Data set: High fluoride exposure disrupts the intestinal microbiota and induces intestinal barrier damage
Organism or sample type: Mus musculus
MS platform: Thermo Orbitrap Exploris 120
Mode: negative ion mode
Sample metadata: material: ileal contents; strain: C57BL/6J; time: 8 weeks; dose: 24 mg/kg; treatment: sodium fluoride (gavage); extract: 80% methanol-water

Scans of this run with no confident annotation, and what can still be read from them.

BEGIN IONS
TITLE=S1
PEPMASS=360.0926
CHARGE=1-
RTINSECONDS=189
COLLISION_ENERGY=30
360.0918 81 precursor
342.0802 8
314.0511 61 C12H12NO9- (C2H6O lost)
313.0466 9
267.0716 11 C9H15O9- (C5H3NO lost)
255.9111 7
249.0609 91 C9H13O8-
238.1089 9 C12H16NO4-
223.1084 9
210.0766 23 C10H12NO4-
154.0616 10
131.0463 17
130.0880 16 C6H12NO2-
128.0358 9 C5H6NO3-
120.0128 15
113.0247 15 C5H5O3-
110.0246 100 C5H4NO2-
75.0085 9 C2H3O3-
74.0249 15 C2H4NO2-
58.8922 7
55.0039 7
END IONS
Ion formula probably C14H18NO10-.

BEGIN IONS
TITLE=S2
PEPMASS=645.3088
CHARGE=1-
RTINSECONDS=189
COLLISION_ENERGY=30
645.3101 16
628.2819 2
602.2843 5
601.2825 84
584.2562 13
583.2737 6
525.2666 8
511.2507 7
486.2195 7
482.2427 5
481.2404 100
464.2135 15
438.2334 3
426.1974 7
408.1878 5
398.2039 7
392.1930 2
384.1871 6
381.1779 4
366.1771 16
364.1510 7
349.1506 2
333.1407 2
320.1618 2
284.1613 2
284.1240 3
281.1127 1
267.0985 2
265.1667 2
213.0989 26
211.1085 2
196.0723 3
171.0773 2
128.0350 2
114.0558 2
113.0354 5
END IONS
Formula: undetermined. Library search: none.

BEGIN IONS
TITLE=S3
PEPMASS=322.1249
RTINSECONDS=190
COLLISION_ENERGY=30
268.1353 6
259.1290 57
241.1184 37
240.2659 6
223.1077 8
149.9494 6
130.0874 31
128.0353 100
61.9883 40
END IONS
Formula: undetermined. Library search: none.

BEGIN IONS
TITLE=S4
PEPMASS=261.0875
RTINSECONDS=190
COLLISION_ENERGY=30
261.0875 18 precursor
244.0610 11 C13H10NO4- (NH3 lost)
243.1242 26
242.1224 4
241.1181 3
225.1136 14
224.0563 4
223.1089 4
217.0979 58 C12H13N2O2- (CO2 lost)
200.0712 40 C12H10NO2- (CH3NO2 lost)
199.1344 9
199.0872 19 C12H11N2O- (CH2O3 lost)
198.1333 4
197.1292 7
190.0869 3
181.0505 15 C9H9O4- (C4H4N2 lost)
175.0874 45 C10H11N2O- (C3H2O3 lost)
174.0556 7 C10H8NO2- (C3H5NO2 lost)
172.0764 4
148.0766 23 C9H10NO-
147.0445 7 C9H7O2-
137.0604 7 C8H9O2-
132.0920 19
131.0908 19
130.0871 34
130.0396 47
129.0388 35
128.0351 56 C5H6NO3-
126.0433 100 C5H6N2O2-•
113.0354 33 C4H5N2O2-
109.0167 19 C5H3NO2-•
100.0038 4 C3H2NO3-
98.0245 6 C4H4NO2-
82.0296 5 C4H4NO-
80.9651 7
79.9573 5
END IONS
C13H13N2O4-; most likely C13H14N2O4 as [M-H]-. No structure assigned. Class: Carboxylic acids and derivatives.
Chance of each structure for C13H14N2O4 [M-H]-: 0.38 O=C(O)CC1NC(=O)C(Cc2ccccc2)NC1=O | 0.06 2-(3-amino-2,5-dioxopyrrolidin-1-yl)-3-phenylpropanoic acid, NC1CC(=O)N(C(Cc2ccccc2)C(=O)O)C1=O | 0.56 none of these

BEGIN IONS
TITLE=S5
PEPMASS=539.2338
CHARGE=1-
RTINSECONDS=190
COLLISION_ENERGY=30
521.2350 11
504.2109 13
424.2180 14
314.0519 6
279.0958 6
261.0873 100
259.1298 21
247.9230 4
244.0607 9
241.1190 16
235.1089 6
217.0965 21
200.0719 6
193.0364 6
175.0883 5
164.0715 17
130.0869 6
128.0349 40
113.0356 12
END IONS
Formula: undetermined. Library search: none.

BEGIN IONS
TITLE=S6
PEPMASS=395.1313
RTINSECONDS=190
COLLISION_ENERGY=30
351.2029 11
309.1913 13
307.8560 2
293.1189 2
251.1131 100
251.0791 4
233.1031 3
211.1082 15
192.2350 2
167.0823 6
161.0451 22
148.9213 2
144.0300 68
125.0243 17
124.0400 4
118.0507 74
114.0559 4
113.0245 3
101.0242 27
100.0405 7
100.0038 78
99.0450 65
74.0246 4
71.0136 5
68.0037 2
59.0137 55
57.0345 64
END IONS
Formula: undetermined. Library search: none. The spectrum may be mixed.

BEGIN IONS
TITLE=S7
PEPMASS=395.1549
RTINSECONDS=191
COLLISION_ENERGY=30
351.2024 8
309.1926 10
293.1240 3
251.2783 2
251.1132 100 C10H19O7-
211.1087 13
167.0822 3
161.0454 20 C6H9O5-
144.0300 58
143.0351 3
125.0243 23 C6H5O3-
118.0507 67
114.0556 3
113.0244 3
101.0242 25 C4H5O3-
100.0403 3
100.0038 62
99.0450 70 C5H7O2-
80.9653 5
74.0248 6
72.0094 3
71.0136 3
59.0138 56 C2H3O2-
57.0345 61 C3H5O-
END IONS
Ion formula probably C16H27O11-. The spectrum may be mixed.

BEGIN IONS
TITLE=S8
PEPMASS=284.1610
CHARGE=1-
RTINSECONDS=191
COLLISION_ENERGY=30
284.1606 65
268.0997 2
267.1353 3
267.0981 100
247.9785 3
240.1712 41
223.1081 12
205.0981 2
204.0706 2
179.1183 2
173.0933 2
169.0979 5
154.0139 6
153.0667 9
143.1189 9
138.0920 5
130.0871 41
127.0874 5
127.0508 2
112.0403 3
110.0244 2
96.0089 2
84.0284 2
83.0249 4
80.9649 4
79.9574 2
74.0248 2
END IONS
C13H22N3O4-; most likely C13H23N3O4 as [M-H]-. No structure assigned. The spectrum may be mixed.

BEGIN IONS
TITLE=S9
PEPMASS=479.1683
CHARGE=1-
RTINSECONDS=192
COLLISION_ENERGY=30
444.1949 4
443.1909 100 C21H31O10- (HCl lost)
397.1402 1
335.1328 1
255.1148 1
161.0451 2
128.0351 2
119.0348 6 C4H7O4-
113.0242 3
101.0242 7 C4H5O3-
96.9599 1
89.0241 6 C3H5O3-
80.9649 3
71.0138 3
59.0137 3
END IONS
C21H32ClO10-; most likely C21H32O10 as [M+Cl]-. No structure assigned. Class: Prenol lipids. Another ion of the same compound would help confirm this.

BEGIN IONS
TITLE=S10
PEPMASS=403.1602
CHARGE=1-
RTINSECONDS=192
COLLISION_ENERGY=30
403.1598 100 precursor
360.9061 2
323.1205 2
313.1388 3
288.0973 4
258.0885 2 C15H14O4-•
241.1186 7
163.0763 4 C10H11O2-
161.0450 3 C6H9O5-
149.9412 2
132.0444 2
131.0356 3 C5H7O4-
119.0349 3 C4H7O4-
114.0560 8
101.0246 2 C4H5O3-
89.0244 4 C3H5O3-
85.0293 7 C4H5O2-
80.9650 2
73.8813 2
71.0137 2 C3H3O2-
59.0138 13 C2H3O2-
END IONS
Ion formula probably C18H27O10-. This scan alone may not settle the call.
Chance of each structure for C18H28O10 [M-H]-: 0.12 CC(=CC=CCC(C)C(CC(=O)O)OC1OC(CO)C(O)C(O)C1O)C(=O)O | 0.88 none of these

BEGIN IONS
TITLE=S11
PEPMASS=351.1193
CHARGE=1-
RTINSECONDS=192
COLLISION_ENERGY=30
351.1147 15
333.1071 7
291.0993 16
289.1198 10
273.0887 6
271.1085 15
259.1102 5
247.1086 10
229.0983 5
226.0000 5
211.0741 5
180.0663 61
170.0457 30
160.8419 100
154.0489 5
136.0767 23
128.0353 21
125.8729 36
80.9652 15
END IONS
Composition C16H19N2O7-; not identified further.

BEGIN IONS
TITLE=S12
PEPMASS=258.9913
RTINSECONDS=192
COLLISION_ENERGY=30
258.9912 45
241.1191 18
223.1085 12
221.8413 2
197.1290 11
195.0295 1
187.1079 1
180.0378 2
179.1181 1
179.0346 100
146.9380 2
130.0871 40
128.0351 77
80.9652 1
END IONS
C9H7O7S-; most likely C9H8O7S as [M-H]-. No structure assigned. Much of the strong signal is not assigned to this ion. The spectrum may be mixed.

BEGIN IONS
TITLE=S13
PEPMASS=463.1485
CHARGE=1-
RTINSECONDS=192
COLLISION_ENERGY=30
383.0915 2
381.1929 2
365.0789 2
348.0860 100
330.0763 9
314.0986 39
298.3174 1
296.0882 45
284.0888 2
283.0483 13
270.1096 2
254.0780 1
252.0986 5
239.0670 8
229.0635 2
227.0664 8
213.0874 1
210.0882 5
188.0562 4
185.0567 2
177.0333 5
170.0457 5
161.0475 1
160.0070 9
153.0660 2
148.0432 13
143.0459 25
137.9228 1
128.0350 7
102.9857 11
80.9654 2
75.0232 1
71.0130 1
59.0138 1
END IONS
Formula: undetermined. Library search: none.

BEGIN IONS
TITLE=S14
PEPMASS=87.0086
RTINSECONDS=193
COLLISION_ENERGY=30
87.0086 100 precursor
43.0189 5 C2H3O- (CO2 lost)
41.0032 1 C2HO- (CH2O2 lost)
END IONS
Composition C3H3O3-; not identified further. May be an in-source fragment.

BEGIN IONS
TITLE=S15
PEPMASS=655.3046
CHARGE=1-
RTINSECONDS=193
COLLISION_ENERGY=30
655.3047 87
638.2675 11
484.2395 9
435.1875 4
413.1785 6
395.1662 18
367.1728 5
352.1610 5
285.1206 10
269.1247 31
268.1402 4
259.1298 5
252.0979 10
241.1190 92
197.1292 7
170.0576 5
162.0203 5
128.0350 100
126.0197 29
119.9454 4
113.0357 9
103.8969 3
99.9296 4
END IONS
Formula: undetermined. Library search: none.

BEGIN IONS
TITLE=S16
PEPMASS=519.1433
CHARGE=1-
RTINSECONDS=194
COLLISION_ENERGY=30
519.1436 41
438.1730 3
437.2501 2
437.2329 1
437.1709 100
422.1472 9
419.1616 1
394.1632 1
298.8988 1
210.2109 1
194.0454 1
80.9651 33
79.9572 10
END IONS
Ranked ion formulas (unconfirmed): C24H27N2O9S- (score 0.62, explains 80%). If right, neutral C24H28N2O9S, [M-H]-. Under C24H27N2O9S-: main product ions: 437.1709 C24H25N2O6-, 80.9651 HO3S-. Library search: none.
